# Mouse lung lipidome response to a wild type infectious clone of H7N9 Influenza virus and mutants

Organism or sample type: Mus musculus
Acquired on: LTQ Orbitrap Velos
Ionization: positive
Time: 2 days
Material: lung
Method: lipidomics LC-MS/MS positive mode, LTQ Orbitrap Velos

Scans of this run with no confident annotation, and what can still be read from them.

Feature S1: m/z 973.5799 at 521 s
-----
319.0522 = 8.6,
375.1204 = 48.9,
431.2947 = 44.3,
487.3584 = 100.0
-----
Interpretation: Best ion formula, uncertain: C58H87O8P2+. This ion alone may not settle the call. (p = 0.71)

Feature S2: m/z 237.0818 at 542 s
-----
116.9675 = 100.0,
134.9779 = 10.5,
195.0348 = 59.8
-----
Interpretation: Probably not a sample metabolite as such: calcium adduct ion, CaC8H21O3S+. (p = 0.93)

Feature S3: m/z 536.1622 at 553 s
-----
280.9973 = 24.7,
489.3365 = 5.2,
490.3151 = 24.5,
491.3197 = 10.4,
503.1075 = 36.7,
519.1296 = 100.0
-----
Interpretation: Reads as siloxane background ion. A better scan would help confirm this. (p = 0.93)

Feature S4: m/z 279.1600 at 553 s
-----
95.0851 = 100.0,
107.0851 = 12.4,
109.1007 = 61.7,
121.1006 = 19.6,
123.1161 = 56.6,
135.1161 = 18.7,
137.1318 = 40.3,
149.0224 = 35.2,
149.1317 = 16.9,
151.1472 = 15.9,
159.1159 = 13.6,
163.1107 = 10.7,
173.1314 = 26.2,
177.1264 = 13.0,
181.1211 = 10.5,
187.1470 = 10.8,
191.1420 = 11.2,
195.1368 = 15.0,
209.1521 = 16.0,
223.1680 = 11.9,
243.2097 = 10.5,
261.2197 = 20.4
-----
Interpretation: Candidate ion formulas, none certain: C13H27O4S+ (88% of fragment height). Top candidate: [M+H]+ of C13H26O4S. If C13H27O4S+: main product ions: 209.1521 C13H21O2+, 195.1368 C12H19O2+, 191.1420 C13H19O+, 181.1211 C11H17O2+, 177.1264 C12H17O+, 173.1314 C13H17+, 163.1107 C11H15O+, 159.1159 C12H15+, 151.1472 C11H19+, 149.1317 C11H17+, 137.1318 C10H17+, 135.1161 C10H15+, 123.1161 C9H15+, 121.1006 C9H13+, 109.1007 C8H13+, 107.0851 C8H11+, 95.0851 C7H11+.

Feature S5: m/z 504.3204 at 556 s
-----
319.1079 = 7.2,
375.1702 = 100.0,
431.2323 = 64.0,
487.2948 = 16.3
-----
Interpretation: Best ion formula, uncertain: C29H47NO4P+. (p = 0.59).
Annotated peaks: 487.2948: C29H44O4P+ (loss of NH3); 431.2323: C25H36O4P+ (loss of C4H11N); 375.1702: C21H28O4P+; 319.1079: C17H20O4P+
Chance of each structure for C29H43O4P [M+NH4]+: CC(C)(C)c1cc2c(c(C(C)(C)C)c1)OP(=O)(O)Oc1c(cc(C(C)(C)C)cc1C(C)(C)C)C2 (39%); not listed (61%)

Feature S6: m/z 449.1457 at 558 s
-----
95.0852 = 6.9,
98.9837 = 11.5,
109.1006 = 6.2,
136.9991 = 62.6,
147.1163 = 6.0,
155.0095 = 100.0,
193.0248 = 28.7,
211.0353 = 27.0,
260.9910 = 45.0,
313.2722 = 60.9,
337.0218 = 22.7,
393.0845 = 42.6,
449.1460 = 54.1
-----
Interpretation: Precursor loses C4H8 to 393.0845. Low-mass fragments fit 147.1163 C11H15+, 109.1006 C8H13+, 95.0852 C7H11+.

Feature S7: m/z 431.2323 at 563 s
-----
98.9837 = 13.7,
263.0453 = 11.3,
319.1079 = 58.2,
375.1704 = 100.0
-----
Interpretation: Precursor loses C4H8 to 375.1704. Candidate ion formulas, none certain: C25H36O4P+ (90% of fragment height).

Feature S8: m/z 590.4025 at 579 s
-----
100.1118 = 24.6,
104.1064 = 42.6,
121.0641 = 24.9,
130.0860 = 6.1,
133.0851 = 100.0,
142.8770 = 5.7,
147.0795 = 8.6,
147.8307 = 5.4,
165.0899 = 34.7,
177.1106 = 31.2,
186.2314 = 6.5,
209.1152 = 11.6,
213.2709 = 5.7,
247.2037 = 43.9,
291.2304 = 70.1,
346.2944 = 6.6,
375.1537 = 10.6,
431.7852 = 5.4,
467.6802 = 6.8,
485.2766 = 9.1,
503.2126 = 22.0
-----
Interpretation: Low-mass fragments fit 133.0851 C6H13O3+, 130.0860 C6H12NO2+, 121.0641 C8H9O+, 104.1064 C5H14NO+, 100.1118 C6H14N+. Candidate ion formulas, none certain: C34H56NO7+ (70% of fragment height).

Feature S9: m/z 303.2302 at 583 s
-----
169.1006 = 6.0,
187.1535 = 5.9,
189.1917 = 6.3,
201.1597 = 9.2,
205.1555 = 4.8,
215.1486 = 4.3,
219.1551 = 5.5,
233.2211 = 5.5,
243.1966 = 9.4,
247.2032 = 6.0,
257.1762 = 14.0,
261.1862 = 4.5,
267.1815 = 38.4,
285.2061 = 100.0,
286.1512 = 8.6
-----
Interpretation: Composition C20H31O2+; not identified further. A better scan would help confirm this. Much of the strong signal is not assigned to this ion.

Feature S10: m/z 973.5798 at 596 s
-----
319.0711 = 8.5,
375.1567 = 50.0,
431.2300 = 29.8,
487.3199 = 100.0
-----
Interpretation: Best ion formula, uncertain: C58H87O8P2+. This ion alone may not settle the call. (p = 0.68).
Annotated peaks: 487.3199: C33H43O3+; 431.2300: C18H41O7P2+; 319.0711: C16H16O5P+

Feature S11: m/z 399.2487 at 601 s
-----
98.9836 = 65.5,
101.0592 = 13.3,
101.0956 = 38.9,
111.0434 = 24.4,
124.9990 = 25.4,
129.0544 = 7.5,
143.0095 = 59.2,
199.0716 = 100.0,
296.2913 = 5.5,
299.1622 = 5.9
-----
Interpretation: Likely Tri(butoxyethyl)phosphate, CCCCOCCOP(=O)(OCCOCCCC)OCCOCCCC or a close isomer (C18H39O7P, [M+H]+). Likely class: Organic phosphoric acids and derivatives. (p = 0.86).
Annotated peaks: 199.0716: C6H16O5P+; 143.0095: C2H8O5P+; 129.0544: C6H9O3+; 124.9990: C2H6O4P+; 111.0434: C6H7O2+; 101.0956: C6H13O+; 101.0592: C5H9O2+; 98.9836: H4O4P+
Chance of each structure for C18H39O7P [M+H]+: Tri(butoxyethyl)phosphate, CCCCOCCOP(=O)(OCCOCCCC)OCCOCCCC (44%); not listed (56%)

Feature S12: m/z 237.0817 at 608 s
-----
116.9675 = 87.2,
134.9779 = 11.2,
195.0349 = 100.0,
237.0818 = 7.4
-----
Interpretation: Probably not a sample metabolite as such: calcium adduct ion, CaC8H21O3S+. (p = 0.93)

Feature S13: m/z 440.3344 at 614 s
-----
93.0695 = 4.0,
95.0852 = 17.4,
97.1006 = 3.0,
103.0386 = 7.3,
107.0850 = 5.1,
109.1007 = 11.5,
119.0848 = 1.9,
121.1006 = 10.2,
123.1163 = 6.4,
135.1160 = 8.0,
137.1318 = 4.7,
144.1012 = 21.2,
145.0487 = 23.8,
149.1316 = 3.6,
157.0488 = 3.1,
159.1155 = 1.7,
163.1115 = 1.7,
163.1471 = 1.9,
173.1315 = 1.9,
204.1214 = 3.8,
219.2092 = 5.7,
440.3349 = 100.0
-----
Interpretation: Likely formula C25H45NO5 ([M+H]+, ion C25H46NO5+). (p = 0.87).
Annotated peaks: 440.3349: C25H46NO5+ (precursor); 219.2092: C16H27+; 204.1214: C9H18NO4+; 173.1315: C13H17+; 163.1471: C12H19+; 163.1115: C11H15O+; 159.1155: C12H15+; 157.0488: C7H9O4+; 149.1316: C11H17+; 145.0487: C6H9O4+; 144.1012: C7H14NO2+; 137.1318: C10H17+; 135.1160: C10H15+; 123.1163: C9H15+; 121.1006: C9H13+; 119.0848: C9H11+; 109.1007: C8H13+; 107.0850: C8H11+; 103.0386: C4H7O3+; 97.1006: C7H13+; 95.0852: C7H11+; 93.0695: C7H9+
Chance of each structure for C25H45NO5 [M+H]+: CCCCCC=CCC=CCCCCCC(O)CC(=O)OC(CCC(=O)[O-])[N+](C)(C)C (in silico) (17%); not listed (83%)

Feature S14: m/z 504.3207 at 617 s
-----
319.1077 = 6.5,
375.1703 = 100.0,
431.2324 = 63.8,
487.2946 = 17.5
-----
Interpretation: Best ion formula, uncertain: C29H47NO4P+. (p = 0.59).
Annotated peaks: 487.2946: C29H44O4P+ (loss of NH3); 431.2324: C25H36O4P+ (loss of C4H11N); 375.1703: C21H28O4P+; 319.1077: C17H20O4P+
Chance of each structure for C29H43O4P [M+NH4]+: CC(C)(C)c1cc2c(c(C(C)(C)C)c1)OP(=O)(O)Oc1c(cc(C(C)(C)C)cc1C(C)(C)C)C2 (39%); not listed (61%)

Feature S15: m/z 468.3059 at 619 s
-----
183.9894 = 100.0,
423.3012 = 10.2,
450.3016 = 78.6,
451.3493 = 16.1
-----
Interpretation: Best ion formula, uncertain: C22H47NO7P+. A better scan would help confirm this.

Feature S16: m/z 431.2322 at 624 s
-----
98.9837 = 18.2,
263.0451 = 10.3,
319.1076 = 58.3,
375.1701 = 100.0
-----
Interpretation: Precursor loses C4H8 to 375.1701. Candidate ion formulas, none certain: C25H36O4P+ (85% of fragment height).

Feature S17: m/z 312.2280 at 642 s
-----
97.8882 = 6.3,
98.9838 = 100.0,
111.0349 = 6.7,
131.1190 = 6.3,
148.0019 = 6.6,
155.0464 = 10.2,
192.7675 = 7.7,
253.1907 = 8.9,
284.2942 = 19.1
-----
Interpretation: Best ion formula, uncertain: C14H35NO4P+. Likely class: Organic phosphoric acids and derivatives. A better scan would help confirm this. (p = 0.71).
Annotated peaks: 253.1907: C12H30O3P+ (loss of C2H5NO); 155.0464: C4H12O4P+; 98.9838: H4O4P+

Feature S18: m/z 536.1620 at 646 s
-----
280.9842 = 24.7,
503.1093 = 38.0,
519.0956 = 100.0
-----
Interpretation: Reads as siloxane background ion. A better scan would help confirm this. (p = 0.93)

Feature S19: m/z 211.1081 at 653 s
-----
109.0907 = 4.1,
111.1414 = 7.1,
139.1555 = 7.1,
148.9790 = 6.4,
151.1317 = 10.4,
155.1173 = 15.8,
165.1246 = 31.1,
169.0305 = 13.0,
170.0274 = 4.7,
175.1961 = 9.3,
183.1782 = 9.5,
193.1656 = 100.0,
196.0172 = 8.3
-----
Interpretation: Best ion formula, uncertain: C8H20O4P+. A better scan would help confirm this. Much of the strong signal is not assigned to this ion.

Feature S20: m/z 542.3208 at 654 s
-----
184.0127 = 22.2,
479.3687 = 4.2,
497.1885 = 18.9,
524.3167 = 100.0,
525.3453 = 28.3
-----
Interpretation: Composition C28H49NO7P+; not identified further. A better scan would help confirm this.

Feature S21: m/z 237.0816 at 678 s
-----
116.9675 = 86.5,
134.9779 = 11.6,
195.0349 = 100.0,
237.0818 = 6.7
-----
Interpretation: Probably not a sample metabolite as such: calcium adduct ion, CaC8H21O3S+. (p = 0.93)

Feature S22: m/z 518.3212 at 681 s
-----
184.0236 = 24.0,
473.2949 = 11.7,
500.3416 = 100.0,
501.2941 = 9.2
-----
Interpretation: Composition C26H49NO7P+; not identified further. A better scan would help confirm this. Much of the strong signal is not assigned to this ion.
